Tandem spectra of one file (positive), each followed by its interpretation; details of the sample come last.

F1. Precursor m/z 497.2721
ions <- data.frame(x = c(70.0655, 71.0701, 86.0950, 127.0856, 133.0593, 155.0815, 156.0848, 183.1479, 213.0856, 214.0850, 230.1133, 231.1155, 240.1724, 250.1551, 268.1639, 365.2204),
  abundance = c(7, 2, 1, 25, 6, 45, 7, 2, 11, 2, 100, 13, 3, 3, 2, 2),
  label = c("C4H8N+", NA, NA, "C6H11N2O+", NA, "C7H11N2O2+", NA, NA, NA, NA, "C9H16N3O4+", NA, NA, NA, NA, NA))
Annotation: [M+H]+ of C22H36N6O7; a weak lead is CCC(C)C(NC(=O)C1CCCN1C(=O)CN)C(=O)N1CCCC1C(=O)NC(CC(N)=O)C(=O)O or something close to it. Class: Polypeptides. Retention time: 150 s.
Structure candidates for C22H36N6O7 [M+H]+, most likely first: CCC(C)C(NC(=O)C1CCCN1C(=O)CN)C(=O)N1CCCC1C(=O)NC(CC(N)=O)C(=O)O (0.30); CC(C)CC(NC(=O)C1CCCN1C(=O)CN)C(=O)N1CCCC1C(=O)NC(CC(N)=O)C(=O)O (in silico) (0.10); something else (0.60)

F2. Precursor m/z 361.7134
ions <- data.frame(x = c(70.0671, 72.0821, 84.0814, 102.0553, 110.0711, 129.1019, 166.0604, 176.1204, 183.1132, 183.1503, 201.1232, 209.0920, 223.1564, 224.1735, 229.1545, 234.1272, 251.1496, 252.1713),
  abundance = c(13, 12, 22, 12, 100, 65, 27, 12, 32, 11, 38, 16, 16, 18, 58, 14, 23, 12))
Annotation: By mass alone: 102.0553 C4H8NO2+, 84.0814 C5H10N+. Possible markers: 84.0814 (lysine or pipecolate immonium). No formula scored well. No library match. Retention time: 158 s.

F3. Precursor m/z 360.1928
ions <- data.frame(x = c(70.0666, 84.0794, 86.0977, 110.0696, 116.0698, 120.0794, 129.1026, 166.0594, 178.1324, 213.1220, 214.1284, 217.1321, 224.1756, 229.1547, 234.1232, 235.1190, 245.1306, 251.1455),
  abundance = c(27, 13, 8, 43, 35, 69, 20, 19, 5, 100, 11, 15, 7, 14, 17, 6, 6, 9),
  label = c(NA, "C5H10N+", "C5H12N+", NA, "C5H10NO2+", "C8H10N+", "C6H13N2O+", "C7H8N3O2+", "C10H16N3+", "C10H17N2O3+", NA, "C13H17N2O+", "C12H22N3O+", "C11H21N2O3+", "C12H16N3O2+", NA, NA, NA))
Annotation: [M+H]+ of C19H25N3O4; probably Phe-Pro-Pro, NC(Cc1ccccc1)C(=O)N1CCCC1C(=O)N1CCCC1C(=O)O or a near isomer. Class: Polypeptides. Retention time: 176 s.
Structure candidates for C19H25N3O4 [M+H]+, most likely first: Phe-Pro-Pro, NC(Cc1ccccc1)C(=O)N1CCCC1C(=O)N1CCCC1C(=O)O (0.71); something else (0.29)

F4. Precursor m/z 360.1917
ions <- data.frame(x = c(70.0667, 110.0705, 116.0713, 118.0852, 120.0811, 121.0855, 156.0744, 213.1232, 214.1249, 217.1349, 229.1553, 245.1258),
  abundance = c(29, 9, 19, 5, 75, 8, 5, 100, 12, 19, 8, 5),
  label = c(NA, "C5H8N3+", "C5H10NO2+", "C5H12NO2+", "C8H10N+", NA, NA, "C10H17N2O3+", NA, "C13H17N2O+", "C11H21N2O3+", NA))
Annotation: [M+H]+ of C19H25N3O4; probably Phe-Pro-Pro, NC(Cc1ccccc1)C(=O)N1CCCC1C(=O)N1CCCC1C(=O)O or a near isomer. Class: Polypeptides. Retention time: 178 s.
Structure candidates for C19H25N3O4 [M+H]+, most likely first: Phe-Pro-Pro, NC(Cc1ccccc1)C(=O)N1CCCC1C(=O)N1CCCC1C(=O)O (0.74); something else (0.26)

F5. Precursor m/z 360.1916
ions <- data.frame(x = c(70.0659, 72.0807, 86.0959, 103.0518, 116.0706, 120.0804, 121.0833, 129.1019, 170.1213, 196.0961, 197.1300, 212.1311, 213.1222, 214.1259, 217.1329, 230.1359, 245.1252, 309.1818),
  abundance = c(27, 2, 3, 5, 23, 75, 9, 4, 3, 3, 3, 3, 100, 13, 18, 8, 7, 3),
  label = c("C4H8N+", NA, NA, NA, "C5H10NO2+", "C8H10N+", NA, "C6H13N2O+", NA, NA, NA, NA, "C10H17N2O3+", NA, "C13H17N2O+", NA, NA, NA))
Annotation: [M+H]+ of C19H25N3O4; probably Phe-Pro-Pro, NC(Cc1ccccc1)C(=O)N1CCCC1C(=O)N1CCCC1C(=O)O or a near isomer. Class: Polypeptides. Retention time: 184 s.
Structure candidates for C19H25N3O4 [M+H]+, most likely first: Phe-Pro-Pro, NC(Cc1ccccc1)C(=O)N1CCCC1C(=O)N1CCCC1C(=O)O (0.74); something else (0.26)

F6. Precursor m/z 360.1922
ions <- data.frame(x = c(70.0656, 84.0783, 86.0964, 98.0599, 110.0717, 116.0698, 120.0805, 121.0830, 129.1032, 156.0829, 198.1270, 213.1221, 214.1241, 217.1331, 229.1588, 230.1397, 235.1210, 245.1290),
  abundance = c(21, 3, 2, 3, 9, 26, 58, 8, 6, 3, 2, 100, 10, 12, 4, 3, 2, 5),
  label = c("C4H8N+", NA, NA, NA, "C5H8N3+", "C5H10NO2+", "C8H10N+", NA, "C6H13N2O+", NA, NA, "C10H17N2O3+", NA, "C13H17N2O+", "C16H21O+", NA, NA, "C14H17N2O2+"))
Annotation: [M+H]+ of C19H25N3O4; probably Phe-Pro-Pro, NC(Cc1ccccc1)C(=O)N1CCCC1C(=O)N1CCCC1C(=O)O or a near isomer. Class: Polypeptides. Retention time: 186 s.
Structure candidates for C19H25N3O4 [M+H]+, most likely first: Phe-Pro-Pro, NC(Cc1ccccc1)C(=O)N1CCCC1C(=O)N1CCCC1C(=O)O (0.74); something else (0.26)

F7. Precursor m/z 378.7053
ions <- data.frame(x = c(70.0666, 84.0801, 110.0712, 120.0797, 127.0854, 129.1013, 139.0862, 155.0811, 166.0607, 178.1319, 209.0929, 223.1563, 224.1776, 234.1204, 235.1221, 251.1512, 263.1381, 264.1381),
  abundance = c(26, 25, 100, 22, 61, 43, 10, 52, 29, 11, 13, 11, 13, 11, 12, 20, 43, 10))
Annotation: By mass alone: 84.0801 C5H10N+. Possible markers: 84.0801 (lysine or pipecolate immonium). No formula scored well. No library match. Retention time: 195 s.

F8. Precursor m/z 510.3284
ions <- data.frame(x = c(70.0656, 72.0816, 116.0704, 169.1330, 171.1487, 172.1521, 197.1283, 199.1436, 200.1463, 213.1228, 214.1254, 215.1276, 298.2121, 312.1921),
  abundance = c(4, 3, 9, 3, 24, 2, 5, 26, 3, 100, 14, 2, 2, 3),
  label = c(NA, NA, "C5H10NO2+", NA, "C9H19N2O+", NA, "C10H17N2O2+", "C10H19N2O2+", NA, "C10H17N2O3+", NA, NA, NA, NA))
Annotation: [M+H]+ of C25H43N5O6; probably CC(C)C(N)C(=O)NC(C(=O)NC(C(=O)N1CCCC1C(=O)N1CCCC1C(=O)O)C(C)C)C(C)C or a near isomer. Class: Polypeptides. Retention time: 197 s.
Structure candidates for C25H43N5O6 [M+H]+, most likely first: CC(C)C(N)C(=O)NC(C(=O)NC(C(=O)N1CCCC1C(=O)N1CCCC1C(=O)O)C(C)C)C(C)C (0.78); something else (0.22)

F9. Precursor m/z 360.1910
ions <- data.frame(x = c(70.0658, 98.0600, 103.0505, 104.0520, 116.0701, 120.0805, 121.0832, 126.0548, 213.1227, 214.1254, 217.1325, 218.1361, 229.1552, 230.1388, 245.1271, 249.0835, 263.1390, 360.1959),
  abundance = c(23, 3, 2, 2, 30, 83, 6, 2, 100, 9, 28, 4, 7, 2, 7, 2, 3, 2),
  label = c("C4H8N+", NA, NA, NA, "C5H10NO2+", "C8H10N+", NA, NA, "C10H17N2O3+", NA, "C13H17N2O+", NA, "C11H21N2O3+", NA, "C14H17N2O2+", NA, NA, NA))
Annotation: [M+H]+ of C19H25N3O4; probably Phe-Pro-Pro, NC(Cc1ccccc1)C(=O)N1CCCC1C(=O)N1CCCC1C(=O)O or a near isomer. Class: Polypeptides. Retention time: 200 s.
Structure candidates for C19H25N3O4 [M+H]+, most likely first: Phe-Pro-Pro, NC(Cc1ccccc1)C(=O)N1CCCC1C(=O)N1CCCC1C(=O)O (0.75); something else (0.25)

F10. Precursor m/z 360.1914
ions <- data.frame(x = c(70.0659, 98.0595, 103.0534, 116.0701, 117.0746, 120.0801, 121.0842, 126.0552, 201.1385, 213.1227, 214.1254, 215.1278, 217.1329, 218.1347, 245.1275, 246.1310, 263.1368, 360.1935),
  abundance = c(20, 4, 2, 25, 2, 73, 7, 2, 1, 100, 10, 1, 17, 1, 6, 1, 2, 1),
  label = c("C4H8N+", NA, NA, "C5H10NO2+", NA, "C8H10N+", NA, NA, NA, "C10H17N2O3+", NA, NA, "C13H17N2O+", NA, "C14H17N2O2+", NA, NA, "C19H26N3O4+ (precursor)"))
Annotation: [M+H]+ of C19H25N3O4; probably Phe-Pro-Pro, NC(Cc1ccccc1)C(=O)N1CCCC1C(=O)N1CCCC1C(=O)O or a near isomer. Class: Polypeptides. Retention time: 210 s.
Structure candidates for C19H25N3O4 [M+H]+, most likely first: Phe-Pro-Pro, NC(Cc1ccccc1)C(=O)N1CCCC1C(=O)N1CCCC1C(=O)O (0.76); something else (0.24)

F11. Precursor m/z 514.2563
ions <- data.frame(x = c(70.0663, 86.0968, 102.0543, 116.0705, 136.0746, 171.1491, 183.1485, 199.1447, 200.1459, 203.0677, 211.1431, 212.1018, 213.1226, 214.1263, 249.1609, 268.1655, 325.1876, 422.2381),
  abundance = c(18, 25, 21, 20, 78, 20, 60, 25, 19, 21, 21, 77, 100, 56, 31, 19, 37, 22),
  label = c("C4H8N+", "C5H12N+", "C4H8NO2+", "C5H10NO2+", "C8H10NO+", "C9H19N2O+", "C10H19N2O+", "C10H19N2O2+", NA, "C7H11N2O5+", "C11H19N2O2+", "C9H14N3O3+", "C10H17N2O3+", NA, "C14H21N2O2+", "C13H22N3O3+", NA, NA))
Annotation: Ion formula probably C27H36N3O7+. This ion alone may not settle the call. Retention time: 212 s.

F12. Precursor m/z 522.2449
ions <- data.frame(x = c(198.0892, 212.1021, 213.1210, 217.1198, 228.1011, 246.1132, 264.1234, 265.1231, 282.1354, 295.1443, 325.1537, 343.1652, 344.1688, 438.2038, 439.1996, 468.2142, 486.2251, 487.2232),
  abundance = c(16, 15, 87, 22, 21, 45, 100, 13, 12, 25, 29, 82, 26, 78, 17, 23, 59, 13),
  label = c(NA, "C9H14N3O3+", NA, "C9H17N2O4+", "C14H14NO2+", "C14H16NO3+", "C14H18NO4+", "C18H17O2+", NA, "C18H19N2O2+", "C19H21N2O3+", "C19H23N2O4+", NA, "C24H28N3O5+", NA, "C25H30N3O6+", "C25H32N3O7+", NA))
Annotation: Ion C25H36N3O9+, likely [M+H]+ of C25H35N3O9; structure open. Class: Carboxylic acids and derivatives. This scan alone may not settle the call. Retention time: 212 s.
Structure candidates for C25H35N3O9 [M+H]+, most likely first: O=C(CNC(Cc1ccccc1)C(=O)N1CCCC1C(=O)N1CCCC1C(=O)O)C(O)C(O)C(O)CO (in silico) (0.12); O=C(O)C1CCCN1C(=O)C1CCCN1C(=O)C(Cc1ccccc1)NCC1(O)OC(CO)C(O)C1O (in silico) (0.03); something else (0.85)

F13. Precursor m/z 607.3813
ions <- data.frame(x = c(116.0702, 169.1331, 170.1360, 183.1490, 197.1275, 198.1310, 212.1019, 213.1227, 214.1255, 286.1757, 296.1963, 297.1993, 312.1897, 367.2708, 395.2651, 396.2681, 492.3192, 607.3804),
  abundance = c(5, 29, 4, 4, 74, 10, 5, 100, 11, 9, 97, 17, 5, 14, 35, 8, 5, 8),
  label = c("C5H10NO2+", "C9H17N2O+", NA, "C10H19N2O+", "C10H17N2O2+", NA, "C9H14N3O3+", "C10H17N2O3+", NA, "C13H24N3O4+", "C15H26N3O3+", NA, NA, NA, "C20H35N4O4+", NA, "C25H42N5O5+", "C30H51N6O7+ (precursor)"))
Annotation: [M+H]+ of C30H50N6O7; a weak lead is CC(C)C(NC(=O)C1CCCN1)C(=O)NC(C(=O)NC(C(=O)N1CCCC1C(=O)N1CCCC1C(=O)O)C(C)C)C(C)C or something close to it. Class: Polypeptides. Retention time: 217 s.
Structure candidates for C30H50N6O7 [M+H]+, most likely first: CC(C)C(NC(=O)C1CCCN1)C(=O)NC(C(=O)NC(C(=O)N1CCCC1C(=O)N1CCCC1C(=O)O)C(C)C)C(C)C (0.64); CC(C)C(N)C(=O)N1CCCC1C(=O)NC(C(=O)NC(C(=O)N1CCCC1C(=O)N1CCCC1C(=O)O)C(C)C)C(C)C (in silico) (0.04); something else (0.32)

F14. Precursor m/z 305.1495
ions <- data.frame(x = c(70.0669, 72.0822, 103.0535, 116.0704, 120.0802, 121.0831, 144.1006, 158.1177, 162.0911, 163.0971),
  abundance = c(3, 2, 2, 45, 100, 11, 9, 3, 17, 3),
  label = c(NA, NA, NA, "C5H10NO2+", "C8H10N+", NA, "C7H14NO2+", NA, "C10H12NO+", NA))
Annotation: Ion C16H21N2O4+, likely [M+H]+ of C16H20N2O4; structure open. Retention time: 235 s.

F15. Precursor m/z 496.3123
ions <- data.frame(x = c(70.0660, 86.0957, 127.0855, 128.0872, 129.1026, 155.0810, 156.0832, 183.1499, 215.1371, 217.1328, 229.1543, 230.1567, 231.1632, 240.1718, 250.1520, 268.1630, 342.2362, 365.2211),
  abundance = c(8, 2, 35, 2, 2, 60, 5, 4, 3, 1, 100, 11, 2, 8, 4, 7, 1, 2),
  label = c("C4H8N+", NA, "C6H11N2O+", NA, NA, "C7H11N2O2+", NA, NA, NA, NA, "C11H21N2O3+", NA, NA, NA, NA, NA, NA, NA))
Annotation: Ion formula probably C24H42N5O6+. Class: Polypeptides. Retention time: 238 s.

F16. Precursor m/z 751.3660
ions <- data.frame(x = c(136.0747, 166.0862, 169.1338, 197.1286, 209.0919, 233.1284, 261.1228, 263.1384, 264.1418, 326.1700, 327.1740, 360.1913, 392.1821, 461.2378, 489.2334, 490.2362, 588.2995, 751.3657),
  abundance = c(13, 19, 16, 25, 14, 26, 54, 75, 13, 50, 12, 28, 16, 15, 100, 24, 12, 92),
  label = c("C8H10NO+", "C9H12NO2+", "C9H17N2O+", "C10H17N2O2+", "C10H13N2O3+", "C13H17N2O2+", "C14H17N2O3+", "C14H19N2O3+", NA, "C15H24N3O5+", NA, "C19H26N3O4+", NA, NA, NA, NA, NA, "C38H51N6O10+ (precursor)"))
Annotation: [M+H]+ of C38H50N6O10; probably CC(C)C(NC(=O)C1CCCN1C(=O)C(N)Cc1ccc(O)cc1)C(=O)NC(CCC(=O)O)C(=O)N1CCCC1C(=O)NC(Cc1ccccc1)C(=O)O or a near isomer. Class: Carboxylic acids and derivatives. Retention time: 245 s.
Structure candidates for C38H50N6O10 [M+H]+, most likely first: CC(C)C(NC(=O)C1CCCN1C(=O)C(N)Cc1ccc(O)cc1)C(=O)NC(CCC(=O)O)C(=O)N1CCCC1C(=O)NC(Cc1ccccc1)C(=O)O (0.78); something else (0.22)

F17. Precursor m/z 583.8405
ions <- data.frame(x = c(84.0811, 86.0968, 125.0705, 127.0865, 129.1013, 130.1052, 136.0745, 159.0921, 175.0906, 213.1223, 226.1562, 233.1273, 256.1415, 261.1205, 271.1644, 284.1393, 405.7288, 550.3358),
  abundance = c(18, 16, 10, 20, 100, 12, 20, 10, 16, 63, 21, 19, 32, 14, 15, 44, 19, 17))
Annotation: By mass alone: 86.0968 C5H12N+, 84.0811 C5H10N+. Possible markers: 86.0968 (leucine or isoleucine immonium), 84.0811 (lysine or pipecolate immonium). No formula scored well. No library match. Retention time: 249 s.

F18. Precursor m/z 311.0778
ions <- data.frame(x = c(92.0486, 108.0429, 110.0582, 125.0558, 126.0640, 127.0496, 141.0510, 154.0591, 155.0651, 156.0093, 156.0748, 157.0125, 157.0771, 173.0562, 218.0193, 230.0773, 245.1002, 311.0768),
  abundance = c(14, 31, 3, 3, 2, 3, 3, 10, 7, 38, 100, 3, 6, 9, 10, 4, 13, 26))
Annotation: The ion is C12H15N4O4S+. This scan alone may not settle the call. Retention time: 261 s.

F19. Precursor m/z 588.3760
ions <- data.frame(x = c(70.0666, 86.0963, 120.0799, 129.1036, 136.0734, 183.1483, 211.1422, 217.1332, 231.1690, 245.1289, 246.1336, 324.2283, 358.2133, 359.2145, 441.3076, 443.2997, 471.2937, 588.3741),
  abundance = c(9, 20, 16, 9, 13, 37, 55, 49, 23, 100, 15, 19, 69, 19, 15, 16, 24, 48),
  label = c(NA, "C5H12N+", "C8H10N+", NA, NA, "C10H19N2O+", NA, "C13H17N2O+", "C11H23N2O3+", "C14H17N2O2+", NA, "C17H30N3O3+", "C20H28N3O3+", NA, NA, "C25H39N4O3+", "C26H39N4O4+", "C31H50N5O6+ (precursor)"))
Annotation: [M+H]+ of C31H49N5O6; a weak lead is CCC(C)C(NC(=O)C1CCCN1C(=O)C(N)Cc1ccccc1)C(=O)NC(CC(C)C)C(=O)NC(C(=O)O)C(C)C or something close to it. Class: Polypeptides. Retention time: 276 s.
Structure candidates for C31H49N5O6 [M+H]+, most likely first: CCC(C)C(NC(=O)C(NC(=O)C1CCCN1C(=O)C(N)Cc1ccccc1)C(C)CC)C(=O)NC(C(=O)O)C(C)C (0.15); CCC(C)C(NC(=O)C1CCCN1C(=O)C(N)Cc1ccccc1)C(=O)NC(CC(C)C)C(=O)NC(C(=O)O)C(C)C (0.04); something else (0.81)

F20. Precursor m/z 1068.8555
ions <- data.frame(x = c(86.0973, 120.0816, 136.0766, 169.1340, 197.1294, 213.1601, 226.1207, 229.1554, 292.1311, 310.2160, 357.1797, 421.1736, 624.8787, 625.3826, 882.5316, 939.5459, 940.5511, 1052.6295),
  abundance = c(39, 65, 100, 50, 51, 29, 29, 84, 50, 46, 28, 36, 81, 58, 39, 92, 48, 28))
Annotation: By mass alone: 136.0766 C8H10NO+, 120.0816 C8H10N+, 86.0973 C5H12N+. Possible markers: 136.0766 (tyrosine immonium), 120.0816 (phenylalanine immonium), 86.0973 (leucine or isoleucine immonium). No formula scored well. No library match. Retention time: 301 s.

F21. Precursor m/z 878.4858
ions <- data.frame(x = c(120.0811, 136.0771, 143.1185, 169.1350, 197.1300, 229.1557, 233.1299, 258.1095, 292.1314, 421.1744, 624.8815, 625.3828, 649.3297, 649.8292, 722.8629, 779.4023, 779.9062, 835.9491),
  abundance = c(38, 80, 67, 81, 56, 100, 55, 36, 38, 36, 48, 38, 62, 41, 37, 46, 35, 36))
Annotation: By mass alone: 120.0811 C8H10N+. Possible markers: 120.0811 (phenylalanine immonium). No formula scored well. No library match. Retention time: 308 s.

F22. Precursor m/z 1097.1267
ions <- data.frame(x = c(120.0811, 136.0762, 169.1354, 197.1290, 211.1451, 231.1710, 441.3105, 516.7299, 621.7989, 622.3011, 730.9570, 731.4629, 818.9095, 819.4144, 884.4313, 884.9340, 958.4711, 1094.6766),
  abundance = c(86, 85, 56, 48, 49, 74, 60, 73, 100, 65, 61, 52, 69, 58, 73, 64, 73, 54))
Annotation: By mass alone: 120.0811 C8H10N+. Possible markers: 120.0811 (phenylalanine immonium). No formula scored well. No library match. Retention time: 309 s.

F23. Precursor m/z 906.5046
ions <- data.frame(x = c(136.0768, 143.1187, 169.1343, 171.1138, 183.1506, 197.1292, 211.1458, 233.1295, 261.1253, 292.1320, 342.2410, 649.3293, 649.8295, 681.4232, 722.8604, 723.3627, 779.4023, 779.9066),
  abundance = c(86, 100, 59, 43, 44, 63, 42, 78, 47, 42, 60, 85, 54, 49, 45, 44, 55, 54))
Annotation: Ion formula probably C44H76NO18+. This ion alone may not settle the call. Retention time: 315 s.

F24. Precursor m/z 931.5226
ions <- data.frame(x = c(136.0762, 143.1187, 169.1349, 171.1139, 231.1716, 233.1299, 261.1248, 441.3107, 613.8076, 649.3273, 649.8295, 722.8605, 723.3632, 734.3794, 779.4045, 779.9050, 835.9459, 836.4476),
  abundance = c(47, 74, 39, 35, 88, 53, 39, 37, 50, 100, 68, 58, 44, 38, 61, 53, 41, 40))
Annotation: By mass alone: 143.1187 C7H15N2O+. No formula scored well. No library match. Retention time: 317 s.

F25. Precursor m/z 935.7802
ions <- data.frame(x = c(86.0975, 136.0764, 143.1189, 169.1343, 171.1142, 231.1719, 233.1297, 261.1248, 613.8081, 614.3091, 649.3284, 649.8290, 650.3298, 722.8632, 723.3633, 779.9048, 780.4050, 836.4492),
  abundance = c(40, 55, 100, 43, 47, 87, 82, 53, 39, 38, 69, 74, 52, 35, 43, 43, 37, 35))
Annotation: By mass alone: 169.1343 C9H17N2O+, 143.1189 C7H15N2O+, 136.0764 C8H10NO+, 86.0975 C5H12N+. Possible markers: 136.0764 (tyrosine immonium), 86.0975 (leucine or isoleucine immonium). No formula scored well. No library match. Retention time: 317 s.

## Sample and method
Source given for the study: food metagenome
Instrument: maXis
Study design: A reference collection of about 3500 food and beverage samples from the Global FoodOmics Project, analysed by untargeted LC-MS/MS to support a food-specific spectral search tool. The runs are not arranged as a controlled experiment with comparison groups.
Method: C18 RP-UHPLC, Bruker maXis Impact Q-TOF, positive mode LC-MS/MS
Extract: ethanol
Material: food and beverage
Dataset: Global Foodomics dataset 3500
MassIVE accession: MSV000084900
